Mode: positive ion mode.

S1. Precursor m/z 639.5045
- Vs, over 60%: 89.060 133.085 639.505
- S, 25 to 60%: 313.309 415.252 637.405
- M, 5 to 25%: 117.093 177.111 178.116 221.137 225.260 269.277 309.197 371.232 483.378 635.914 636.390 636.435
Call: C34H71O10+; most likely C34H70O10 as [M+H]+. No structure assigned. RT = 7.7 min

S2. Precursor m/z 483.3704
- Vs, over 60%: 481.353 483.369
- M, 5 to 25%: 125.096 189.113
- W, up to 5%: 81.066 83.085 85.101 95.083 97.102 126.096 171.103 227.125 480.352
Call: Tentative composition C28H51O6+. This scan alone may not settle the call. RT = 7.6 min

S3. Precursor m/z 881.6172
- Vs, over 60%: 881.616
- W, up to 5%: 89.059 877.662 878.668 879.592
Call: Tentative composition C44H90NaO15+. Another ion of the same compound would help confirm this. RT = 7.6 min

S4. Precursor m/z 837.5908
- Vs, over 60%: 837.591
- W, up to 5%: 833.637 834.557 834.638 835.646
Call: Tentative composition C42H86NaO14+. Another ion of the same compound would help confirm this. RT = 7.6 min

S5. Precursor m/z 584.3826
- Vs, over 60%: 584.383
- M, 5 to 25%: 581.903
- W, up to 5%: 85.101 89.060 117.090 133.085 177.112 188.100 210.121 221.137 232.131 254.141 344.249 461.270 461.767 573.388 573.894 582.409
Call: Small ions: 89.060 C4H9O2+, 85.101 C6H13+. Often a marker: 89.060 (polyethylene glycol unit); isomers are possible. Formula: undetermined. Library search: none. RT = 7.5 min

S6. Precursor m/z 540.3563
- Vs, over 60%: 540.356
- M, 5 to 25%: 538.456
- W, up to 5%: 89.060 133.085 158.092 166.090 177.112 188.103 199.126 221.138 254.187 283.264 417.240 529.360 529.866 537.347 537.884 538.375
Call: Small ions: 158.092 C6H12N3O2+, 89.060 C4H9O2+. Often a marker: 89.060 (polyethylene glycol unit); isomers are possible. Formula: undetermined. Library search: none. RT = 7.5 min

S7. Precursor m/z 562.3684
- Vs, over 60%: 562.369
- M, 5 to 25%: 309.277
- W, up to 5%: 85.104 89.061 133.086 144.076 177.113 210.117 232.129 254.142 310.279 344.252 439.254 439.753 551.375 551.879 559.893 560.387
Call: Small ions: 133.086 C6H13O3+. Often a marker: 133.086 (polyethylene glycol unit); isomers are possible. Formula: undetermined. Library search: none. RT = 7.5 min

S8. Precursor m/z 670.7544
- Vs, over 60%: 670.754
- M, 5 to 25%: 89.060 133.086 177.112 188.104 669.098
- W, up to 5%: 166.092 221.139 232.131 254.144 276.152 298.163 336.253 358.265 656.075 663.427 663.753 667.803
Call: Small ions: 133.086 C6H13O3+, 89.060 C4H9O2+. Often a marker: 133.086 (polyethylene glycol unit), 89.060 (polyethylene glycol unit); isomers are possible. Formula: undetermined. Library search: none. RT = 7.7 min

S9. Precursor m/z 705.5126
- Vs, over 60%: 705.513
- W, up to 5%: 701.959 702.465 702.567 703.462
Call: Tentative composition C36H74NaO11+. Another ion of the same compound would help confirm this. RT = 7.6 min

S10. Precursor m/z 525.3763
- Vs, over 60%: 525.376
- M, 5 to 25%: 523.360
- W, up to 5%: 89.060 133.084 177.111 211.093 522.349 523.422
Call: The ion is C28H54NaO7+. This scan alone may not settle the call. RT = 7.5 min

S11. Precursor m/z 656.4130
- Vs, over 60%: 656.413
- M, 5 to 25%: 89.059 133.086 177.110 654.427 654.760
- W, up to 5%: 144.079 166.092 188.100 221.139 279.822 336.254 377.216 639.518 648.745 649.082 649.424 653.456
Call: Small ions: 133.086 C6H13O3+, 89.059 C4H9O2+. Often a marker: 133.086 (polyethylene glycol unit), 89.059 (polyethylene glycol unit); isomers are possible. Formula: undetermined. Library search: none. RT = 7.7 min

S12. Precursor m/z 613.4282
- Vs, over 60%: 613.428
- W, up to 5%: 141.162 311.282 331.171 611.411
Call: Tentative composition C32H62NaO9+. This scan alone may not settle the call. RT = 7.5 min

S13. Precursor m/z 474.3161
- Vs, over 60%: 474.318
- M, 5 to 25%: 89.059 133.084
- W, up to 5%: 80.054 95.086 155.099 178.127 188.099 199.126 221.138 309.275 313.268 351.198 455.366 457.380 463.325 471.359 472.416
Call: Small ions: 95.086 C7H11+, 89.059 C4H9O2+. Often a marker: 89.059 (polyethylene glycol unit); isomers are possible. Formula: undetermined. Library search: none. RT = 7.6 min

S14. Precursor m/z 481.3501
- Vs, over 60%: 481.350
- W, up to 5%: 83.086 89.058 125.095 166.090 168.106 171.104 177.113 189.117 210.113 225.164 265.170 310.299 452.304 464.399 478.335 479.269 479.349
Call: The ion is C26H50NaO6+. Another ion of the same compound would help confirm this. RT = 7.6 min

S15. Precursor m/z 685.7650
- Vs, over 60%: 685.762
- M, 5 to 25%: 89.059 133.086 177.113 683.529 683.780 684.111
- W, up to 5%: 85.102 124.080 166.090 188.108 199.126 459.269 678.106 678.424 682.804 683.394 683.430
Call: Small ions: 133.086 C6H13O3+, 85.102 C6H13+. Often a marker: 133.086 (polyethylene glycol unit); isomers are possible. Formula: undetermined. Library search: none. RT = 7.7 min

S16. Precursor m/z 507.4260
- Vs, over 60%: 117.091 [C6H13O2+] 141.164 [C10H21+]
- S, 25 to 60%: 85.101 [C6H13+] 257.249
- M, 5 to 25%: 99.117 [C7H15+] 101.095 113.072 118.095 142.168 159.071 175.130 199.209 233.172 243.148 255.167 465.339 505.350 507.426 [C28H59O7+ (precursor)]
Call: C28H59O7+; most likely C28H58O7 as [M+H]+. No structure assigned. Likely class: Organooxygen compounds. This scan alone may not settle the call. Confidence 0.71. RT = 7.6 min

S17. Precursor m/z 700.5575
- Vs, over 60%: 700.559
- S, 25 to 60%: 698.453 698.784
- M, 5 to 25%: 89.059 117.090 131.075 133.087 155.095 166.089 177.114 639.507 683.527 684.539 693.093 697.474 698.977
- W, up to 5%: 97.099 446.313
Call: Tentative composition C36H78NO11+. RT = 7.7 min

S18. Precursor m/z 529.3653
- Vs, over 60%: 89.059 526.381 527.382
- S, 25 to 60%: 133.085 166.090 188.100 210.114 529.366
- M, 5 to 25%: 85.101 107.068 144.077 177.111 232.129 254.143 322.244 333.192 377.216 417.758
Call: Small ions: 144.077 C5H10N3O2+, 89.059 C4H9O2+, 85.101 C6H13+. Often a marker: 89.059 (polyethylene glycol unit); isomers are possible. Formula: undetermined. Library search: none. RT = 7.5 min

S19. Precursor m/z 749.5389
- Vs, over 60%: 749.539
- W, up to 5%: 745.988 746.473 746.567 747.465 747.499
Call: Tentative composition C38H78NaO12+. Another ion of the same compound would help confirm this. RT = 7.6 min

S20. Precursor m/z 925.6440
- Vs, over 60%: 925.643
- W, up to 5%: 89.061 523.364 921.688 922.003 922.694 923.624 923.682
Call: Tentative composition C46H94NaO16+. Another ion of the same compound would help confirm this. RT = 7.6 min

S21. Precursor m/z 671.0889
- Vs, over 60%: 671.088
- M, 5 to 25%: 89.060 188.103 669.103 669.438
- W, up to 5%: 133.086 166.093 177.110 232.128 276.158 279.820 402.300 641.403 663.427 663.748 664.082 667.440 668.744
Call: Small ions: 133.086 C6H13O3+, 89.060 C4H9O2+. Often a marker: 133.086 (polyethylene glycol unit), 89.060 (polyethylene glycol unit); isomers are possible. Formula: undetermined. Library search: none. RT = 7.7 min

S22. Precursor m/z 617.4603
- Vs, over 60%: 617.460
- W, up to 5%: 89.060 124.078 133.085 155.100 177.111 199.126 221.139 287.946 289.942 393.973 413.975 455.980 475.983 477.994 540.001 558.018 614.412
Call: Tentative composition C32H66NaO9+. Another ion of the same compound would help confirm this. RT = 7.7 min

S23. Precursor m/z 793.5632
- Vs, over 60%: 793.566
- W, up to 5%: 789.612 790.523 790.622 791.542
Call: Tentative composition C40H82NaO13+. Another ion of the same compound would help confirm this. RT = 7.6 min

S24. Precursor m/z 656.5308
- Vs, over 60%: 656.533 [C34H74NO10+ (precursor)]
- S, 25 to 60%: 639.505 [C34H71O10+ (loss of NH3)]
- M, 5 to 25%: 89.059 133.085 177.111 640.502 641.516 653.433 653.501 654.431
- W, up to 5%: 81.033 [C5H5O+] 117.088 186.124 215.147 221.138 357.335 [C22H45O3+] 383.214 654.955
Call: C34H74NO10+; most likely C34H70O10 as [M+NH4]+. No structure assigned. Confidence 0.75. RT = 7.7 min.
Candidates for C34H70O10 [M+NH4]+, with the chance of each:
  CCCCCCCCCCCCCCCCOCCOCCOCCOCCOCCOCCOCCOCCOCCO, p=14%
  none of these, p=86%

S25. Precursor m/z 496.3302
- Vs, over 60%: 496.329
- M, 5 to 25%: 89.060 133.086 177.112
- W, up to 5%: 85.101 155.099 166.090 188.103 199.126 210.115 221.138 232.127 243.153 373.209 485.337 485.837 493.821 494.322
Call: Small ions: 133.086 C6H13O3+, 89.060 C4H9O2+, 85.101 C6H13+. Often a marker: 133.086 (polyethylene glycol unit), 89.060 (polyethylene glycol unit); isomers are possible. Formula: undetermined. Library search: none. RT = 7.5 min
